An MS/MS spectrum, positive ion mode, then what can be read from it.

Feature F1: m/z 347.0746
- ++++ [over 50%]: 317.0293 [C15H9O8+ (loss of C2H6)]
- ++ [4 to 15%]: 347.0704; 332.0455; 319.0423; 318.0332; 316.9811; 315.0557; 314.0375; 289.0363; 205.0089; 204.0654; 202.1088; 201.0027 [C7H5O7+]; 182.9945; 159.0804 [C11H11O+]; 149.0510
Interpretation: Likely COc1c(O)c(OC)c2oc(-c3ccc(O)c(O)c3)cc(=O)c2c1O or a close isomer (C17H14O8, [M+H]+). A better scan would help confirm this. It comes off at 125 s.

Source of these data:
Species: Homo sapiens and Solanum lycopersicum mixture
MS platform: maXis
This injection: material: mixture of human serum (NIST SRM 1950), human fecal extracts and tomato seedling extract; serum percent: 25; extract: 70/30 methanol/water, SPE Oasis HLB
Study: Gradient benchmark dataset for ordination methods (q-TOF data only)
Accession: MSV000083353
